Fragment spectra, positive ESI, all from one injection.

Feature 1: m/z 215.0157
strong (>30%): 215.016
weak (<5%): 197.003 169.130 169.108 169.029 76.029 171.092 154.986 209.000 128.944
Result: Ion formula C6H8NaO7+; adduct and structure open. This ion alone may not settle the call. RT = 0.3 min

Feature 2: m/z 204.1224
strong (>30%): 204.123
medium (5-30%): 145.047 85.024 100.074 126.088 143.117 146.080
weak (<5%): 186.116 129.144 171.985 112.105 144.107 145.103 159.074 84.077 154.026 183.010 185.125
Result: Ion formula C9H18NO4+; adduct and structure open. A better scan would help confirm this. RT = 0.3 min

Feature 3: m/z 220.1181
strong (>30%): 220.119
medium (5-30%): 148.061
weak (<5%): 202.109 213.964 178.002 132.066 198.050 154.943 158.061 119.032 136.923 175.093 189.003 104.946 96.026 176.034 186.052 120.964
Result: Ion formula C10H14N5O+; adduct and structure open. A better scan would help confirm this. RT = 0.4 min

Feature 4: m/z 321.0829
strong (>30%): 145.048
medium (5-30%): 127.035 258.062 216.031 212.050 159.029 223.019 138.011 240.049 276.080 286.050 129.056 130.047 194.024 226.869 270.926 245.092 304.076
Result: Best ion formula, uncertain: C12H17O10+. Class: Organooxygen compounds. A better scan would help confirm this. Confidence 0.76. RT = 0.4 min.
Fragment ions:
- 145.048 C6H9O4+
- 159.029 C6H7O5+

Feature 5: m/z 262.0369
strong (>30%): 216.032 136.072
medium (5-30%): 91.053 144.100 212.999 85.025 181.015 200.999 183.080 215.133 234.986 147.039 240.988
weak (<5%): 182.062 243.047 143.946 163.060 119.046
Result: [M+H]+ of C9H11NO6S; best candidate, uncertain: tyrosine O-sulfate, NC(Cc1ccc(OS(=O)(=O)O)cc1)C(=O)O. A better scan would help confirm this. Confidence 0.68. RT = 0.4 min.
Fragment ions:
- 91.053 C7H7+
- 163.060 C6H11O5+ loss of C3HNOS
- 181.015 C5H9O5S+ loss of C4H3NO
- 216.032 C8H10NO4S+ loss of CH2O2
Candidates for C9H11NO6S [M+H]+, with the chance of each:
- tyrosine O-sulfate, NC(Cc1ccc(OS(=O)(=O)O)cc1)C(=O)O: 0.68
- other: 0.32

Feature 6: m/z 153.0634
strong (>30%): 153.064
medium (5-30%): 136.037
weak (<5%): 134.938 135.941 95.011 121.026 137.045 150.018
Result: Best ion formula, uncertain: C5H10N2NaO2+. A better scan would help confirm this. Confidence 0.77. RT = 0.4 min.
Fragment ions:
- 95.011 C3H4NaO2+ loss of C2H6N2
- 136.037 C5H7NNaO2+ loss of NH3
- 153.064 precursor

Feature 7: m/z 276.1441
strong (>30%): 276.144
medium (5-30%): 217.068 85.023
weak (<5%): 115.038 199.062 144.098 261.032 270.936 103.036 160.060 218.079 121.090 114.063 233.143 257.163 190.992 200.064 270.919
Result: A weak lead: CAR 5:1;O2, C12H21NO6, [M+H]+. RT = 0.4 min

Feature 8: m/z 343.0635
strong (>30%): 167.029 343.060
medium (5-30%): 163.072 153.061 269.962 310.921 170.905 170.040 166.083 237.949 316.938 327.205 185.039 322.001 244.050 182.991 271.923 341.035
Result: Best ion formula, uncertain: C12H16NaO10+. A better scan would help confirm this. Confidence 0.86. RT = 0.4 min.
Fragment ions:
- 163.072 C8H12NaO2+
- 167.029 C6H8NaO4+
- 343.060 precursor

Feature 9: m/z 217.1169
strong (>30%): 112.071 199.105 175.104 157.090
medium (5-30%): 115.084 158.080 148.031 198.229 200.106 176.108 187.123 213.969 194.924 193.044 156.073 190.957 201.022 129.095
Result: Neutral losses: H2O to 199.105, C2H2O to 175.104. RT = 0.5 min

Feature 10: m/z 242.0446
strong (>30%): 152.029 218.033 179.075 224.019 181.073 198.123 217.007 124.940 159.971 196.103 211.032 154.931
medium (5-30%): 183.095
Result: Best ion formula, uncertain: C8H13NNaO4S+. A better scan would help confirm this. RT = 0.5 min

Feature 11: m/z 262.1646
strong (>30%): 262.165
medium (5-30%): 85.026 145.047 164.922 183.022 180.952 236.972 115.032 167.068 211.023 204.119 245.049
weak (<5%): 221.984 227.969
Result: Ion formula C12H24NO5+; adduct and structure open. A better scan would help confirm this. RT = 0.5 min

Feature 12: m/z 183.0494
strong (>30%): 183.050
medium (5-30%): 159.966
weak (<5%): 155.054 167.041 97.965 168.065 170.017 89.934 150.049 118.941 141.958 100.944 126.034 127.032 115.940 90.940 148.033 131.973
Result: Best ion formula, uncertain: C6H7N4O3+. A better scan would help confirm this. RT = 0.5 min

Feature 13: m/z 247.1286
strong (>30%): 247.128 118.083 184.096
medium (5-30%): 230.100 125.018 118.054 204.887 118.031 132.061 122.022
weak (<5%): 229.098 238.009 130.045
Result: Ion formula C10H19N2O5+; adduct and structure open. RT = 0.6 min

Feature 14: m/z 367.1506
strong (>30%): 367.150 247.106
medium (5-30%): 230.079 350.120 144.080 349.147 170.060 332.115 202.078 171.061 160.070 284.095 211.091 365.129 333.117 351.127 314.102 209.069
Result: Likely Tryptophan 2-C-mannoside, NC(Cc1c(C2OC(CO)C(O)C(O)C2O)[nH]c2ccccc12)C(=O)O or a close isomer (C17H22N2O7, [M+H]+). A better scan would help confirm this. Confidence 0.71. RT = 0.6 min.
Fragment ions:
- 144.080 C10H10N+
- 170.060 C11H8NO+
- 171.061 C3H11N2O6+
- 211.091 C6H15N2O6+
- 230.079 C13H12NO3+
- 247.106 C13H15N2O3+
- 314.102 C17H16NO5+ loss of 2 H2O + NH3
- 350.120 C17H20NO7+ loss of NH3
- 367.150 precursor
Candidates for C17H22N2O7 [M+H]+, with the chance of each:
- Tryptophan 2-C-mannoside, NC(Cc1c(C2OC(CO)C(O)C(O)C2O)[nH]c2ccccc12)C(=O)O: 0.30
- other: 0.70

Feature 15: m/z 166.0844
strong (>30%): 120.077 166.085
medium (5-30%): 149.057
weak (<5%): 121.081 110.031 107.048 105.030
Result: Neutral losses: CH2O2 to 120.077. Formula candidates: C7H13NNaO2+ (score 0.12, explains 69%). RT = 0.6 min

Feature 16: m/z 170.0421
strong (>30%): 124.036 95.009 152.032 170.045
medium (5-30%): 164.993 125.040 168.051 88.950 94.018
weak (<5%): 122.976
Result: Neutral losses: H2O to 152.032, CH2O2 to 124.036, C2H5NO2 to 95.009. Formula candidates: C5H9NNaO4+ (score 0.43, explains 63%). RT = 0.8 min

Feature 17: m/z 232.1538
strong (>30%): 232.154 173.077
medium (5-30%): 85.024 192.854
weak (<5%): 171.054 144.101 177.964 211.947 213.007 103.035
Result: Ion formula C11H22NO4+; adduct and structure open. RT = 1.0 min

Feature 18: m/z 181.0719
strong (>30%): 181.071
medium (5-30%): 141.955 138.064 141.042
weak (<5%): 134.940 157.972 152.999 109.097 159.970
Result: Ion formula C7H9N4O2+; adduct and structure open. A better scan would help confirm this. RT = 1.1 min

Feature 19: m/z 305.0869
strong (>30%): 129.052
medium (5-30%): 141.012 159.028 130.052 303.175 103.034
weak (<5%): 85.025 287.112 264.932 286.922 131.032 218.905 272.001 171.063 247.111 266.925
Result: Ion formula C12H17O9+; adduct and structure open. A better scan would help confirm this. Some main peaks are unassigned, so the spectrum may be mixed. RT = 1.1 min

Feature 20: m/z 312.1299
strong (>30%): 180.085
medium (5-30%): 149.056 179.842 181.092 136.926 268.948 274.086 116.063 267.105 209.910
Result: Tentatively N2,N2-Dimethylguanosine, CN(C)c1nc2c(ncn2C2OC(CO)C(O)C2O)c(=O)[nH]1 or a related isomer (C12H17N5O5, [M+H]+). Confidence 0.54. RT = 1.2 min.
Fragment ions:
- 149.056 C4H9N2O4+
- 181.092 C4H13N4O4+
Candidates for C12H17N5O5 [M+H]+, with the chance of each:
- N2,N2-Dimethylguanosine, CN(C)c1nc2c(ncn2C2OC(CO)C(O)C2O)c(=O)[nH]1: 0.47
- other: 0.53

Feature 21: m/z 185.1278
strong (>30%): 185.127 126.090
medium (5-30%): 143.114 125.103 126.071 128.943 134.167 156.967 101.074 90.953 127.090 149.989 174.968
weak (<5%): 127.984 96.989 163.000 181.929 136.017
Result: C9H17N2O2+; most likely C9H16N2O2 as [M+H]+. No structure assigned. A better scan would help confirm this. Confidence 0.83. RT = 1.3 min.
Fragment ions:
- 126.090 C7H12NO+ loss of C2H5NO
- 185.127 precursor
Candidates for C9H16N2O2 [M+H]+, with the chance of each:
- N-[3-(2-oxopyrrolidin-1-yl)propyl]acetamide, CC(=O)NCCCN1CCCC1=O: 0.40
- other: 0.60

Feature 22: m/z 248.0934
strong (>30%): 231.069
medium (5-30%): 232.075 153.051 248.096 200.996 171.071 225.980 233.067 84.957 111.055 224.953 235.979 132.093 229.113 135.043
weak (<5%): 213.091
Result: Best ion formula, uncertain: C10H18NO4S+. A better scan would help confirm this. Confidence 0.82. RT = 1.3 min.
Fragment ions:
- 135.043 C8H7O2+
- 231.069 C10H15O4S+ loss of NH3
- 248.096 precursor

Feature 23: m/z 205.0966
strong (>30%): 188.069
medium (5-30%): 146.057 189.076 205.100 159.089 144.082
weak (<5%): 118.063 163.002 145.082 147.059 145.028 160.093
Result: Likely Tryptophan, NC(Cc1c[nH]c2ccccc12)C(=O)O (C11H12N2O2, [M+H]+). A better scan would help confirm this. Confidence 0.72. RT = 1.4 min.
Fragment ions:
- 159.089 C10H11N2+ tryptophan immonium
- 188.069 C11H10NO2+ loss of NH3
Candidates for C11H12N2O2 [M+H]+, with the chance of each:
- Tryptophan, NC(Cc1c[nH]c2ccccc12)C(=O)O: 0.72
- other: 0.28

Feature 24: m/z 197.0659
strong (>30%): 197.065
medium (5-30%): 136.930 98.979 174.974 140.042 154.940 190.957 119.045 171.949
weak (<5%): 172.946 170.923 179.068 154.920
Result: Best ion formula, uncertain: C7H9N4O3+. A better scan would help confirm this. RT = 1.4 min

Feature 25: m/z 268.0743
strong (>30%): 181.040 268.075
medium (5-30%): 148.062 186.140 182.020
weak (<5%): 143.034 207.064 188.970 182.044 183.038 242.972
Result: [M+H]+ of C11H13N3O3S; best candidate, uncertain: COc1ccc2nc(SCC(N)C(=O)O)[nH]c2c1. Confidence 0.69. RT = 1.6 min.
Candidates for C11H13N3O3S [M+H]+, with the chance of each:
- COc1ccc2nc(SCC(N)C(=O)O)[nH]c2c1: 0.69
- other: 0.31

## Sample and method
Organism or sample type: Homo sapiens
Mass spectrometer: maXis
Clinical group: healthy
Material: urine
Project: DrugMetabolism
